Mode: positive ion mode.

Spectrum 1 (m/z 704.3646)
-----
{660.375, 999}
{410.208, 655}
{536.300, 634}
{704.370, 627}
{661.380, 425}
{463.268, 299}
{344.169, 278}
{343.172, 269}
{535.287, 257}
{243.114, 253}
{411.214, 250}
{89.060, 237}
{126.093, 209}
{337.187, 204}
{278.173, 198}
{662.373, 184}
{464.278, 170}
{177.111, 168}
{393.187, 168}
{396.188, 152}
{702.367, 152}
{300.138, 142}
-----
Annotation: Mass differences fit CO2 to 660.375. By mass alone: 89.060 C4H9O2+. Ranked ion formulas (unconfirmed): C37H54NO12+ (score 0.16, explains 82%). Elutes at 4.1 min.

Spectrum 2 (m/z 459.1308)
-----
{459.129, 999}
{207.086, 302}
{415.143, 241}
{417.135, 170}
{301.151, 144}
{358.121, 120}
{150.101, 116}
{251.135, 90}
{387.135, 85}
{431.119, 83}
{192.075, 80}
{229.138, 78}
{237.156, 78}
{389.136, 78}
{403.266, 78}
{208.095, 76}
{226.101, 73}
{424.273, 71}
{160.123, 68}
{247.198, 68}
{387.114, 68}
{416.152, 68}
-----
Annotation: Composition C22H21ClN6NaO2+; not identified further. This ion alone may not settle the call. Elutes at 4.7 min.

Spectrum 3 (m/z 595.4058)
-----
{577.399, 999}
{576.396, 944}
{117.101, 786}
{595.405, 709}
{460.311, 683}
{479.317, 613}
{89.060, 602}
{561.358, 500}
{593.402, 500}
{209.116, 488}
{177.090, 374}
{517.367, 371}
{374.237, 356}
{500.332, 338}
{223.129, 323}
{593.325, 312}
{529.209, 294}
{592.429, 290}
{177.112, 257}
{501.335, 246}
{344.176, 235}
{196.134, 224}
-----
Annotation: By mass alone: 117.101 C5H13N2O+, 89.060 C4H9O2+. Elutes at 4.5 min.

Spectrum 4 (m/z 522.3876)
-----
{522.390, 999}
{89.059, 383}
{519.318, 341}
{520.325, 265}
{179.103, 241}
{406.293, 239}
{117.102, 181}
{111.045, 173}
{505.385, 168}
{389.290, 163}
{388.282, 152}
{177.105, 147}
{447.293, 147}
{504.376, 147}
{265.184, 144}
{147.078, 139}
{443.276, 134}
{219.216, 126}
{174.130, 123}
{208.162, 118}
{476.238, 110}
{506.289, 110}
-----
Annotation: Mass differences fit H2O to 504.376. By mass alone: 117.102 C5H13N2O+, 89.059 C4H9O2+. Elutes at 4.5 min.

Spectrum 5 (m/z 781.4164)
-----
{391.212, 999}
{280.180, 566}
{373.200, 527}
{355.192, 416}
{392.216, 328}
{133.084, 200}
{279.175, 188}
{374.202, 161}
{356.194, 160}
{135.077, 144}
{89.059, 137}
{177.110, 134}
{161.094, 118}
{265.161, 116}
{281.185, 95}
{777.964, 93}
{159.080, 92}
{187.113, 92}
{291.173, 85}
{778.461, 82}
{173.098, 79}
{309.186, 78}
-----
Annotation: Tentative composition C44H61O12+. This ion alone may not settle the call. Elutes at 3.9 min.
Peak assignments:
159.080 C11H11O+
161.094 C11H13O+
265.161 C12H25O6+
279.175 C20H23O+
291.173 C21H23O+
355.192 C15H31O9+
373.200 C22H29O5+
391.212 C22H31O6+

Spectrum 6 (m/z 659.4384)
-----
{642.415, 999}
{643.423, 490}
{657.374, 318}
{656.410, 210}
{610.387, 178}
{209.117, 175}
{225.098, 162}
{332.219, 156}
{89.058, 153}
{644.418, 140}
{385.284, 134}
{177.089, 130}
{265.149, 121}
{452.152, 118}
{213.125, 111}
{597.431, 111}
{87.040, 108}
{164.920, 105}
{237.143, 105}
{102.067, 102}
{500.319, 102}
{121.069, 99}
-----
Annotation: By mass alone: 89.058 C4H9O2+. Elutes at 4.8 min.

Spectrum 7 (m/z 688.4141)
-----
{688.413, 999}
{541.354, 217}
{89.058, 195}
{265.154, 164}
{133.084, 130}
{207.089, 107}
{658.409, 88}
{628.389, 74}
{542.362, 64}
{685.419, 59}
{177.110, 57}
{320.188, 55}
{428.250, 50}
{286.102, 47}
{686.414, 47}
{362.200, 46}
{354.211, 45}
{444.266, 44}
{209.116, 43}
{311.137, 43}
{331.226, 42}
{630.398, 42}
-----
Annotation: Mass differences fit C2H4O2 to 628.389. Elutes at 4.7 min.

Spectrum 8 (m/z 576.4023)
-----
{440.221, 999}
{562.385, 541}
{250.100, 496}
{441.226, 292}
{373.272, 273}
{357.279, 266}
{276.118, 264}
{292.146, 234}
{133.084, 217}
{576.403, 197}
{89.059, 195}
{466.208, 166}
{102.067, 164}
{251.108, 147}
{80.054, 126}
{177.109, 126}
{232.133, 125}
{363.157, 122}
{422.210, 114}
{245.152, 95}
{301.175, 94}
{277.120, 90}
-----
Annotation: By mass alone: 89.059 C4H9O2+. Elutes at 4.6 min.

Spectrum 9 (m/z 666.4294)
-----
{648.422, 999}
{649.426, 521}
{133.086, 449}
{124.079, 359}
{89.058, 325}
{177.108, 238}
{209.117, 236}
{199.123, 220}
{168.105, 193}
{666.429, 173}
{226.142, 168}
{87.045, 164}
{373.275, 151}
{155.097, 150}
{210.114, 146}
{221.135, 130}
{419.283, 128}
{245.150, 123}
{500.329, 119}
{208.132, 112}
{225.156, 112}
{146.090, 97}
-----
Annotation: By mass alone: 89.058 C4H9O2+, 87.045 C4H7O2+. Elutes at 4.6 min.

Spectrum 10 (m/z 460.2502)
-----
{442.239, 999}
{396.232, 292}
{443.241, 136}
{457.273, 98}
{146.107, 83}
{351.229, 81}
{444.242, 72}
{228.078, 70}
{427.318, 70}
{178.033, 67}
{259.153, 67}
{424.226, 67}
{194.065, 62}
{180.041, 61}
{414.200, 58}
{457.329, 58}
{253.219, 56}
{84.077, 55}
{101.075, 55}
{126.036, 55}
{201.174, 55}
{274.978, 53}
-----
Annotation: Mass differences fit H2O to 442.239, CH2O2 + H2O to 396.232. Elutes at 5.4 min.

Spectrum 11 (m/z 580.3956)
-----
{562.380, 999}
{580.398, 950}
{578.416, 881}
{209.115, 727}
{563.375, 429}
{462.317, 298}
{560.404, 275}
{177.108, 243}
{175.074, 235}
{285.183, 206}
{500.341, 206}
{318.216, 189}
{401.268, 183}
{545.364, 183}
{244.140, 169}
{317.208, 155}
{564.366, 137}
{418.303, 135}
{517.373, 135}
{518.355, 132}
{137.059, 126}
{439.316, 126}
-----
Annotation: Mass differences fit H2O to 562.380. Elutes at 4.3 min.

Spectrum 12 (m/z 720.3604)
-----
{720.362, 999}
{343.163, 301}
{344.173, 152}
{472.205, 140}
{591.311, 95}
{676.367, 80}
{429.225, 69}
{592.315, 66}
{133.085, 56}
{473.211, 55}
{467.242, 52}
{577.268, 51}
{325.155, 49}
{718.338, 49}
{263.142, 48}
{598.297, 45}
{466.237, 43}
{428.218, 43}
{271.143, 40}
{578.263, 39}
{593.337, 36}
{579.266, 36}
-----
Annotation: Mass differences fit CO2 to 676.367. Elutes at 3.9 min.

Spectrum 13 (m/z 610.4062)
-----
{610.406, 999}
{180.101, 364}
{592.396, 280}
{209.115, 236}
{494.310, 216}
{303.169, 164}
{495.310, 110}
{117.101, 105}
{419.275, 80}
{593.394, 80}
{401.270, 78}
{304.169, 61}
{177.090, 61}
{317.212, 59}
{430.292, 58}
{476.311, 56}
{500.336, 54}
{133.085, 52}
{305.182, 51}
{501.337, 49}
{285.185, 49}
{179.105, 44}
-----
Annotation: Mass differences fit H2O to 592.396. By mass alone: 117.101 C5H13N2O+. Ranked ion formulas (unconfirmed): C32H56N3O8+ (score 0.44, explains 91%). Elutes at 4.2 min.

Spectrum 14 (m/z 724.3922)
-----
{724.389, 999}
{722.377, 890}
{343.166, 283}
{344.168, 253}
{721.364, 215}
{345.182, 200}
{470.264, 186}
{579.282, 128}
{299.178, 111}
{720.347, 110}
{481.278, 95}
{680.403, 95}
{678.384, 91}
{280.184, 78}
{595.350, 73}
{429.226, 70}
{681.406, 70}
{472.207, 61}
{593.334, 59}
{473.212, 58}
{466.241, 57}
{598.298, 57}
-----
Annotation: Mass differences fit CO2 to 680.403, CH2O2 to 678.384. Elutes at 4.0 min.

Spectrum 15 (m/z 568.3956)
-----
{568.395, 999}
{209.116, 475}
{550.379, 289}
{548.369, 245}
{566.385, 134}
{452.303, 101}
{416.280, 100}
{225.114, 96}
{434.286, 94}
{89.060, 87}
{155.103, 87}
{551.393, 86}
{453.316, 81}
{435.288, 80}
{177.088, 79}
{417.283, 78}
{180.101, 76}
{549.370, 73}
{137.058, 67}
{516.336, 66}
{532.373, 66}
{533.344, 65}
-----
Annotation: Ion C30H54N3O7+, likely [M+H]+ of C30H53N3O7; structure open. Elutes at 4.0 min.
Peak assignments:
137.058 C8H9O2+
180.101 C10H14NO2+
209.116 C12H17O3+
417.283 C22H41O7+
435.288 C29H39O3+
453.316 C26H45O6+
516.336 C29H46N3O5+ loss of CH8O2
532.373 C30H50N3O5+ loss of 2 H2O
550.379 C30H52N3O6+ loss of H2O
568.395 C30H54N3O7+ (precursor)
Ranked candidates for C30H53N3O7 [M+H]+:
20% COCCCOc1cc(C(O)C(CC(N)C(O)CC(C(=O)NCC(C)(C)C(N)=O)C(C)C)C(C)C)ccc1OC
11% COCCCOc1cc(CC(C(C)C)C(O)C(N)C(O)CC(C(=O)NCC(C)(C)C(N)=O)C(C)C)ccc1OC (in silico)
69% something else

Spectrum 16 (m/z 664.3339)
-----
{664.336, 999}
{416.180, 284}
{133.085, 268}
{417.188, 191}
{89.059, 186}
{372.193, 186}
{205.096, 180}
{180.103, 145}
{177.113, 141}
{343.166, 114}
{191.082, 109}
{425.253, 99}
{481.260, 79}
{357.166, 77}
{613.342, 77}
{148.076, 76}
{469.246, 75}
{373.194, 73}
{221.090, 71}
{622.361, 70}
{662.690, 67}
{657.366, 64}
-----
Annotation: By mass alone: 89.059 C4H9O2+. Elutes at 3.9 min.

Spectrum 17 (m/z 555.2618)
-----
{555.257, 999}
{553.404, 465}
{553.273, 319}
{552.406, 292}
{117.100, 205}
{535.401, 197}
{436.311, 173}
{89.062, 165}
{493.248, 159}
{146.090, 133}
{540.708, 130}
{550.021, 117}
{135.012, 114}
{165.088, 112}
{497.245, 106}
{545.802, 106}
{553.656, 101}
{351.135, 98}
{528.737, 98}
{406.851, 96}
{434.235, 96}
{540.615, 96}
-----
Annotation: By mass alone: 146.090 C5H12N3O2+, 117.100 C5H13N2O+. Elutes at 5.4 min.

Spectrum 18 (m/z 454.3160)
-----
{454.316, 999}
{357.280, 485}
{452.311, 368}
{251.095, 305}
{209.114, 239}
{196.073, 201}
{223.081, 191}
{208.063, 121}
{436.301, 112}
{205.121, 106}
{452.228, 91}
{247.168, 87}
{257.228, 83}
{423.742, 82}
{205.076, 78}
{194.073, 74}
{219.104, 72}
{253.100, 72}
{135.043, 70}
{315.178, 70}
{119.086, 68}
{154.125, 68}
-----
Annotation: Mass differences fit H2O to 436.301. By mass alone: 119.086 C9H11+. Elutes at 4.4 min.

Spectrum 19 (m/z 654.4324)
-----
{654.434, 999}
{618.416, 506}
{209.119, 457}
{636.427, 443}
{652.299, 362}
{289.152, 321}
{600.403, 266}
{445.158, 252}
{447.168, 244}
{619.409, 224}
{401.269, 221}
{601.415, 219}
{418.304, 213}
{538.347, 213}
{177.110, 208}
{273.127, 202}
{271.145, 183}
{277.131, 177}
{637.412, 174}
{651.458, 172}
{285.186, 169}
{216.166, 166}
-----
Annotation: Mass differences fit 3 H2O to 600.403. Elutes at 4.3 min.

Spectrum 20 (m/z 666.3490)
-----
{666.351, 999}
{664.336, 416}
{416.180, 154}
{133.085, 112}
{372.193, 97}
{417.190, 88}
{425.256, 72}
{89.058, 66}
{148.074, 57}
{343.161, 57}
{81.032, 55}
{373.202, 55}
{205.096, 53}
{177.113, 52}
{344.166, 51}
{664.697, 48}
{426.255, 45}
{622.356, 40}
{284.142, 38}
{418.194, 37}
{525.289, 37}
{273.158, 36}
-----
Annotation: By mass alone: 89.058 C4H9O2+. Elutes at 3.9 min.

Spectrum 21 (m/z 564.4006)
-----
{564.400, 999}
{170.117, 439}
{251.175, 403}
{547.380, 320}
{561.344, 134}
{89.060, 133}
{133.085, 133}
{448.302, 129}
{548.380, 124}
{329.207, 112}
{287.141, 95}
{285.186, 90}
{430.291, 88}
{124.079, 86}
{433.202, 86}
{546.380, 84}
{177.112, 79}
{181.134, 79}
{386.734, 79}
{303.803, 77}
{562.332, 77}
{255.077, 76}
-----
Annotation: By mass alone: 89.060 C4H9O2+. Elutes at 4.4 min.

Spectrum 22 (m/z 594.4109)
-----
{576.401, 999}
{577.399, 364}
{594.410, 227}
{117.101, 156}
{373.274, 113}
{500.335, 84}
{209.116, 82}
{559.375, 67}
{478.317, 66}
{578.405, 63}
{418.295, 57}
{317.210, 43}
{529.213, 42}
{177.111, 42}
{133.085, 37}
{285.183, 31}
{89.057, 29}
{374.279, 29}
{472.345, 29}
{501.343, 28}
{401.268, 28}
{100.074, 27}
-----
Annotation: Mass differences fit H2O to 576.401. By mass alone: 117.101 C5H13N2O+. Elutes at 4.6 min.

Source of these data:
Organism: Homo sapiens
Mass spectrometer: maXis
Study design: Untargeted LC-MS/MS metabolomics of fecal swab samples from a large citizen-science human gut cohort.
Sample metadata: extract: 90% ethanol, resuspended in 50% methanol; clinical group: unhealthy (not otherwise specified); material: feces
Data set: AmericanGut3K dataset
MassIVE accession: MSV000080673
